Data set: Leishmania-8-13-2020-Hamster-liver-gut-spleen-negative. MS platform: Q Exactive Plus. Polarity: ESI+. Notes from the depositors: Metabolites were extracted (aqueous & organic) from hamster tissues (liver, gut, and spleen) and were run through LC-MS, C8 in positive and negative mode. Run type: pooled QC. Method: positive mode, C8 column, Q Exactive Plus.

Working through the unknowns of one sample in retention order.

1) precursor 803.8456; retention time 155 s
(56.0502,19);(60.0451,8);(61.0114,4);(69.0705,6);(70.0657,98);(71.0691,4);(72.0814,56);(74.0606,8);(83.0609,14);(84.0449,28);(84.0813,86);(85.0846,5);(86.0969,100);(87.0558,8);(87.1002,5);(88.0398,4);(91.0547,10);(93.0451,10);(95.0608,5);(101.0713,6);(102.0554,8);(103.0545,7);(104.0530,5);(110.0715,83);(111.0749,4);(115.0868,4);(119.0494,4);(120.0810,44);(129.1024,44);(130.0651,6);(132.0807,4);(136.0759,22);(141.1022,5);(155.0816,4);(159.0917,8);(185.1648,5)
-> Fragments with one fitting formula: 159.0917 C10H11N2+, 136.0759 C8H10NO+, 130.0651 C9H8N+, 120.0810 C8H10N+, 110.0715 C5H8N3+, 103.0545 C8H7+, 102.0554 C4H8NO2+, 101.0713 C4H9N2O+, 93.0451 C5H5N2+, 91.0547 C7H7+, 87.0558 C3H7N2O+, 86.0969 C5H12N+, 84.0813 C5H10N+, 84.0449 C4H6NO+, 83.0609 C4H7N2+, 74.0606 C3H8NO+, 72.0814 C4H10N+, 70.0657 C4H8N+, 69.0705 C5H9+, 60.0451 C2H6NO+, 56.0502 C3H6N+.

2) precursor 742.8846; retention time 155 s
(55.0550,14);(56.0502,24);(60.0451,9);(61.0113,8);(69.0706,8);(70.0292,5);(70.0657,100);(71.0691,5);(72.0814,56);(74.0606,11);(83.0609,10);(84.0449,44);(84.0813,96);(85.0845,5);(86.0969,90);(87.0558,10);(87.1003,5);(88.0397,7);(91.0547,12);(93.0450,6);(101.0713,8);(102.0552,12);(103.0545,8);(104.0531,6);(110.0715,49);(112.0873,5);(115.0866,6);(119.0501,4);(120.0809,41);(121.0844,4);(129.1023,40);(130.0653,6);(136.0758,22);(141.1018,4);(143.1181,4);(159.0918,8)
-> Fragments with one fitting formula: 159.0918 C10H11N2+, 130.0653 C9H8N+, 120.0809 C8H10N+, 115.0866 C5H11N2O+, 110.0715 C5H8N3+, 103.0545 C8H7+, 102.0552 C4H8NO2+, 101.0713 C4H9N2O+, 93.0450 C5H5N2+, 91.0547 C7H7+, 88.0397 C3H6NO2+, 87.0558 C3H7N2O+, 86.0969 C5H12N+, 84.0813 C5H10N+, 84.0449 C4H6NO+, 83.0609 C4H7N2+, 74.0606 C3H8NO+, 72.0814 C4H10N+, 70.0657 C4H8N+, 69.0706 C5H9+, 60.0451 C2H6NO+, 56.0502 C3H6N+, 55.0550 C4H7+.

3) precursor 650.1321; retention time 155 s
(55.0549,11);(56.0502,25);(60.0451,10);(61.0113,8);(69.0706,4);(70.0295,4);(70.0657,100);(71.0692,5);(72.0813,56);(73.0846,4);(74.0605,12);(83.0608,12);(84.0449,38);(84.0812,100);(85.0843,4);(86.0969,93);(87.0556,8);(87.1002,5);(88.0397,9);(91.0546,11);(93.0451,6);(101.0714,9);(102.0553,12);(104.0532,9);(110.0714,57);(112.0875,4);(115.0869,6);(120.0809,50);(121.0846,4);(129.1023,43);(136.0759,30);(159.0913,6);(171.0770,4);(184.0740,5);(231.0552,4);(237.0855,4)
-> Fragments with one fitting formula: 136.0759 C8H10NO+, 120.0809 C8H10N+, 115.0869 C5H11N2O+, 110.0714 C5H8N3+, 102.0553 C4H8NO2+, 101.0714 C4H9N2O+, 93.0451 C5H5N2+, 91.0546 C7H7+, 88.0397 C3H6NO2+, 87.0556 C3H7N2O+, 86.0969 C5H12N+, 84.0812 C5H10N+, 84.0449 C4H6NO+, 83.0608 C4H7N2+, 74.0605 C3H8NO+, 72.0813 C4H10N+, 70.0657 C4H8N+, 60.0451 C2H6NO+, 56.0502 C3H6N+, 55.0549 C4H7+.

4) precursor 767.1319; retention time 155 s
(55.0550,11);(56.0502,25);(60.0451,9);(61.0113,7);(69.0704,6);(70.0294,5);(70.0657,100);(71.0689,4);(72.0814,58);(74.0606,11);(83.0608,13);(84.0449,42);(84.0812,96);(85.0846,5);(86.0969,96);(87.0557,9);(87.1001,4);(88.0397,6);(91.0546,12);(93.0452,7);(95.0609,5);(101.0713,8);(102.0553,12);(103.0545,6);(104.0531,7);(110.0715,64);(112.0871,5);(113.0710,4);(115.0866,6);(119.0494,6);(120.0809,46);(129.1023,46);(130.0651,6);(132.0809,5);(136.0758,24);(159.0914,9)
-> Fragments with one fitting formula: 132.0809 C9H10N+, 130.0651 C9H8N+, 120.0809 C8H10N+, 115.0866 C5H11N2O+, 112.0871 C5H10N3+, 110.0715 C5H8N3+, 103.0545 C8H7+, 102.0553 C4H8NO2+, 101.0713 C4H9N2O+, 93.0452 C5H5N2+, 91.0546 C7H7+, 88.0397 C3H6NO2+, 87.0557 C3H7N2O+, 86.0969 C5H12N+, 84.0812 C5H10N+, 84.0449 C4H6NO+, 83.0608 C4H7N2+, 74.0606 C3H8NO+, 72.0814 C4H10N+, 70.0657 C4H8N+, 69.0704 C5H9+, 60.0451 C2H6NO+, 56.0502 C3H6N+, 55.0550 C4H7+.

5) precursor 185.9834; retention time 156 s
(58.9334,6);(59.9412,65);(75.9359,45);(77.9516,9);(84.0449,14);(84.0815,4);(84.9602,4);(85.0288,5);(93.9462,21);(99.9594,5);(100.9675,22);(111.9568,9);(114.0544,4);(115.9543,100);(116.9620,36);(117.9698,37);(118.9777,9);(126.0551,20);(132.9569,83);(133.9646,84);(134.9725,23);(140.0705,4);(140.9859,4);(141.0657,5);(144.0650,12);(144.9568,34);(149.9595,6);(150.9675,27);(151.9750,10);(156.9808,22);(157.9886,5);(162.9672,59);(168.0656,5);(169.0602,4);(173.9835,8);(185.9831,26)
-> Reads as inorganic or metal-containing ion.

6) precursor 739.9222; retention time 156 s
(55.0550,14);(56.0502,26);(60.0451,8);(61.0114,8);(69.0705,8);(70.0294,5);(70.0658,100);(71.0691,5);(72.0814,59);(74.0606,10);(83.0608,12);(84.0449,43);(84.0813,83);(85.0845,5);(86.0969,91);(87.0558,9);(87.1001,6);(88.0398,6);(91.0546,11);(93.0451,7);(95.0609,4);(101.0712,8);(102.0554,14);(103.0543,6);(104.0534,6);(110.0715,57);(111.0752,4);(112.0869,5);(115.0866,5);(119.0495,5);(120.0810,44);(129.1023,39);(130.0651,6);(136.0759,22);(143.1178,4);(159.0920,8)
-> Fragments with one fitting formula: 159.0920 C10H11N2+, 136.0759 C8H10NO+, 130.0651 C9H8N+, 120.0810 C8H10N+, 110.0715 C5H8N3+, 103.0543 C8H7+, 102.0554 C4H8NO2+, 101.0712 C4H9N2O+, 93.0451 C5H5N2+, 91.0546 C7H7+, 88.0398 C3H6NO2+, 87.0558 C3H7N2O+, 86.0969 C5H12N+, 84.0813 C5H10N+, 84.0449 C4H6NO+, 83.0608 C4H7N2+, 74.0606 C3H8NO+, 72.0814 C4H10N+, 70.0658 C4H8N+, 69.0705 C5H9+, 60.0451 C2H6NO+, 56.0502 C3H6N+, 55.0550 C4H7+.

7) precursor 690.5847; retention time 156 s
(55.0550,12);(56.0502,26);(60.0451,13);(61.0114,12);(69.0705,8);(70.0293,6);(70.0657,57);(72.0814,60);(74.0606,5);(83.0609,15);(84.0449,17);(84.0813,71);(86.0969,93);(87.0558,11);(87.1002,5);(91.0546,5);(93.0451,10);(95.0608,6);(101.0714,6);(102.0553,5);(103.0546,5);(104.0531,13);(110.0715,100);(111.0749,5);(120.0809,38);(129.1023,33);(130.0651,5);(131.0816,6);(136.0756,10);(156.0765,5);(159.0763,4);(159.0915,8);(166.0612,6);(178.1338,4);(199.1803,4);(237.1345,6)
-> Fragments with one fitting formula: 159.0915 C10H11N2+, 131.0816 C5H11N2O2+, 130.0651 C9H8N+, 120.0809 C8H10N+, 110.0715 C5H8N3+, 103.0546 C8H7+, 102.0553 C4H8NO2+, 101.0714 C4H9N2O+, 95.0608 C5H7N2+, 93.0451 C5H5N2+, 91.0546 C7H7+, 87.0558 C3H7N2O+, 86.0969 C5H12N+, 84.0813 C5H10N+, 84.0449 C4H6NO+, 83.0609 C4H7N2+, 72.0814 C4H10N+, 70.0657 C4H8N+, 70.0293 C3H4NO+, 69.0705 C5H9+, 60.0451 C2H6NO+, 56.0502 C3H6N+, 55.0550 C4H7+.

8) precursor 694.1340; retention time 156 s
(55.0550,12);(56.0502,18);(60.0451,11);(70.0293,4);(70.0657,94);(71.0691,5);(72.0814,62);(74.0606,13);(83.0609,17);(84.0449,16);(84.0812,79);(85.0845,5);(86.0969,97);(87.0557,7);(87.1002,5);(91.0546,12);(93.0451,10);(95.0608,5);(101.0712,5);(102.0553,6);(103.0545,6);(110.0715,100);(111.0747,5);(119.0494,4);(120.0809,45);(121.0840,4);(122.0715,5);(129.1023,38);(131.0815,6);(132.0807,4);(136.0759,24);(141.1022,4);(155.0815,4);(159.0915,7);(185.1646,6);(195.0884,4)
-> Fragments with one fitting formula: 159.0915 C10H11N2+, 136.0759 C8H10NO+, 131.0815 C5H11N2O2+, 122.0715 C6H8N3+, 120.0809 C8H10N+, 110.0715 C5H8N3+, 103.0545 C8H7+, 102.0553 C4H8NO2+, 93.0451 C5H5N2+, 91.0546 C7H7+, 87.0557 C3H7N2O+, 86.0969 C5H12N+, 84.0812 C5H10N+, 84.0449 C4H6NO+, 83.0609 C4H7N2+, 74.0606 C3H8NO+, 72.0814 C4H10N+, 70.0657 C4H8N+, 60.0451 C2H6NO+, 56.0502 C3H6N+, 55.0550 C4H7+.

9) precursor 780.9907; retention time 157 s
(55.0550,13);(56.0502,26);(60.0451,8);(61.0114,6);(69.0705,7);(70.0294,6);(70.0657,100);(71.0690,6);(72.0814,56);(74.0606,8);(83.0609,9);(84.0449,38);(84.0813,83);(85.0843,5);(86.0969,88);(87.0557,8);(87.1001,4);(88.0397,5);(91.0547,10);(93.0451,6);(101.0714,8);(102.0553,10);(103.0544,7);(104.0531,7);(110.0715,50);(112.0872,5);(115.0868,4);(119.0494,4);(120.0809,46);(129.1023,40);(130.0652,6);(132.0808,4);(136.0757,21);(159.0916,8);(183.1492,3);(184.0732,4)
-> Fragments with one fitting formula: 159.0916 C10H11N2+, 130.0652 C9H8N+, 120.0809 C8H10N+, 110.0715 C5H8N3+, 103.0544 C8H7+, 102.0553 C4H8NO2+, 101.0714 C4H9N2O+, 93.0451 C5H5N2+, 91.0547 C7H7+, 88.0397 C3H6NO2+, 87.0557 C3H7N2O+, 86.0969 C5H12N+, 84.0813 C5H10N+, 84.0449 C4H6NO+, 83.0609 C4H7N2+, 74.0606 C3H8NO+, 72.0814 C4H10N+, 70.0657 C4H8N+, 70.0294 C3H4NO+, 69.0705 C5H9+, 60.0451 C2H6NO+, 56.0502 C3H6N+, 55.0550 C4H7+.

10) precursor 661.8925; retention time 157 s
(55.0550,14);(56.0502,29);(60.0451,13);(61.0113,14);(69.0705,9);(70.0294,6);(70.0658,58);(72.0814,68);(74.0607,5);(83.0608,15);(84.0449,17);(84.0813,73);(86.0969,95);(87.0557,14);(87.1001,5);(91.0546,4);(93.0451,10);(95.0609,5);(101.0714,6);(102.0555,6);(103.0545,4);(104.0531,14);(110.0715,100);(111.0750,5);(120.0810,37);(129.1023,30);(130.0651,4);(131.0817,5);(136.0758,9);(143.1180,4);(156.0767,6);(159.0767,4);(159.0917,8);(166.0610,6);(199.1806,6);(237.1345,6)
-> Fragments with one fitting formula: 159.0917 C10H11N2+, 156.0767 C6H10N3O2+, 131.0817 C5H11N2O2+, 120.0810 C8H10N+, 110.0715 C5H8N3+, 102.0555 C4H8NO2+, 101.0714 C4H9N2O+, 95.0609 C5H7N2+, 93.0451 C5H5N2+, 87.0557 C3H7N2O+, 86.0969 C5H12N+, 84.0813 C5H10N+, 84.0449 C4H6NO+, 83.0608 C4H7N2+, 74.0607 C3H8NO+, 72.0814 C4H10N+, 70.0658 C4H8N+, 70.0294 C3H4NO+, 69.0705 C5H9+, 60.0451 C2H6NO+, 56.0502 C3H6N+, 55.0550 C4H7+.

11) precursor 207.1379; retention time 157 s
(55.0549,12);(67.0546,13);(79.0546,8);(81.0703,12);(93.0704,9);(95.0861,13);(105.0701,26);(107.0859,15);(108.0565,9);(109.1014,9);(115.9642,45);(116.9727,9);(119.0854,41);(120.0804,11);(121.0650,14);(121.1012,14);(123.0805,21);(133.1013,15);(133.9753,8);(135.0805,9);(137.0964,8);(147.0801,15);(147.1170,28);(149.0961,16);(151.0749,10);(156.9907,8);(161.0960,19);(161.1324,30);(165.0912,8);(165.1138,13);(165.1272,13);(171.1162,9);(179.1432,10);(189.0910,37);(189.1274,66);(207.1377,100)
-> Precursor loses H2O to 189.1274, CH2O2 to 161.1324, C2H6O to 161.0960, C2H4O2 to 147.1170. Fragments with one fitting formula: 161.1324 C12H17+, 147.1170 C11H15+, 137.0964 C9H13O+, 133.1013 C10H13+, 121.1012 C9H13+, 121.0650 C8H9O+, 119.0854 C9H11+, 109.1014 C8H13+, 107.0859 C8H11+, 105.0701 C8H9+, 95.0861 C7H11+, 93.0704 C7H9+, 81.0703 C6H9+, 79.0546 C6H7+, 67.0546 C5H7+, 55.0549 C4H7+.

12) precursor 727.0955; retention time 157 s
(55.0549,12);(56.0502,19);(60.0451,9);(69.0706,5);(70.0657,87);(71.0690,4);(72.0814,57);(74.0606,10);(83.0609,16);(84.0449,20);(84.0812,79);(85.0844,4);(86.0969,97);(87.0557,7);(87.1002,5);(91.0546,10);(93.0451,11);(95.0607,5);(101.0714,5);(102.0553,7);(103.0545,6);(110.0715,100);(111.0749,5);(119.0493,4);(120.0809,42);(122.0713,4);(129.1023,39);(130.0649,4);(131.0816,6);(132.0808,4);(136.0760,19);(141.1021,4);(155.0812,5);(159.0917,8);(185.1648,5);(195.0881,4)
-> Fragments with one fitting formula: 159.0917 C10H11N2+, 136.0760 C8H10NO+, 131.0816 C5H11N2O2+, 120.0809 C8H10N+, 110.0715 C5H8N3+, 103.0545 C8H7+, 102.0553 C4H8NO2+, 101.0714 C4H9N2O+, 95.0607 C5H7N2+, 93.0451 C5H5N2+, 91.0546 C7H7+, 87.0557 C3H7N2O+, 86.0969 C5H12N+, 84.0812 C5H10N+, 84.0449 C4H6NO+, 83.0609 C4H7N2+, 74.0606 C3H8NO+, 72.0814 C4H10N+, 70.0657 C4H8N+, 60.0451 C2H6NO+, 56.0502 C3H6N+, 55.0549 C4H7+.

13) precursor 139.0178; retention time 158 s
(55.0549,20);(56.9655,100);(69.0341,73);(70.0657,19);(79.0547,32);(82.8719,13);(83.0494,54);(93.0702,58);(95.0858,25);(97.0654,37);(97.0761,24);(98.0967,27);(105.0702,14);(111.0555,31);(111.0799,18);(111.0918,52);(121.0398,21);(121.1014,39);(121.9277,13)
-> Fragments with one fitting formula: 55.0549 C4H7+.

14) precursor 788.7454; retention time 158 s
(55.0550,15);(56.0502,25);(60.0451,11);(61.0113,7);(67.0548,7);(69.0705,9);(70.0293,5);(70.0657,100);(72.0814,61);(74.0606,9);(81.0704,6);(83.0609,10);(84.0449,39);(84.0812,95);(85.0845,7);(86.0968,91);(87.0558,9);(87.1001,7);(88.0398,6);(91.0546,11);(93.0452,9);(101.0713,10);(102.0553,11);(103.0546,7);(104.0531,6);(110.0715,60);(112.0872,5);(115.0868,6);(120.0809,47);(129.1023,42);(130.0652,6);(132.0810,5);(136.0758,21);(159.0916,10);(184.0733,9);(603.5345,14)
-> Fragments with one fitting formula: 159.0916 C10H11N2+, 130.0652 C9H8N+, 120.0809 C8H10N+, 115.0868 C5H11N2O+, 110.0715 C5H8N3+, 103.0546 C8H7+, 102.0553 C4H8NO2+, 101.0713 C4H9N2O+, 93.0452 C5H5N2+, 91.0546 C7H7+, 88.0398 C3H6NO2+, 87.0558 C3H7N2O+, 86.0968 C5H12N+, 84.0812 C5H10N+, 84.0449 C4H6NO+, 83.0609 C4H7N2+, 81.0704 C6H9+, 74.0606 C3H8NO+, 72.0814 C4H10N+, 70.0657 C4H8N+, 70.0293 C3H4NO+, 69.0705 C5H9+, 67.0548 C5H7+, 60.0451 C2H6NO+, 56.0502 C3H6N+, 55.0550 C4H7+.

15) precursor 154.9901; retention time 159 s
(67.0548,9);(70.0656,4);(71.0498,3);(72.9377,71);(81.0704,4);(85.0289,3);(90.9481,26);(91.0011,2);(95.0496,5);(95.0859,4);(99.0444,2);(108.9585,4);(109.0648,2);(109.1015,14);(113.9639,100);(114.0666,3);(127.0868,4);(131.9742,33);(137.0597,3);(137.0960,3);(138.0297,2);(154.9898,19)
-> Reads as inorganic or metal-containing ion.

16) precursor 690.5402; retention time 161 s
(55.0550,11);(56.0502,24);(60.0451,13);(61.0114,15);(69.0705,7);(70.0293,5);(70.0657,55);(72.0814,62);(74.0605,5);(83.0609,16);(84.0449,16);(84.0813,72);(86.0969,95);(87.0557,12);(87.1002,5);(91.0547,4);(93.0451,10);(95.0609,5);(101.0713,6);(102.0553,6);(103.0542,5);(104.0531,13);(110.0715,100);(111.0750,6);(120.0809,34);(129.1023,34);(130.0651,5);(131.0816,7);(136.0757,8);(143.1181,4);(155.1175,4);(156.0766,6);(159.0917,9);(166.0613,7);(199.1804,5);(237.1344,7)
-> Fragments with one fitting formula: 159.0917 C10H11N2+, 156.0766 C6H10N3O2+, 131.0816 C5H11N2O2+, 120.0809 C8H10N+, 110.0715 C5H8N3+, 103.0542 C8H7+, 102.0553 C4H8NO2+, 101.0713 C4H9N2O+, 95.0609 C5H7N2+, 93.0451 C5H5N2+, 87.0557 C3H7N2O+, 86.0969 C5H12N+, 84.0813 C5H10N+, 84.0449 C4H6NO+, 83.0609 C4H7N2+, 74.0605 C3H8NO+, 72.0814 C4H10N+, 70.0657 C4H8N+, 69.0705 C5H9+, 60.0451 C2H6NO+, 56.0502 C3H6N+, 55.0550 C4H7+. Formula candidates: C40H72N3O6+ (score 0.09, explains 93%).
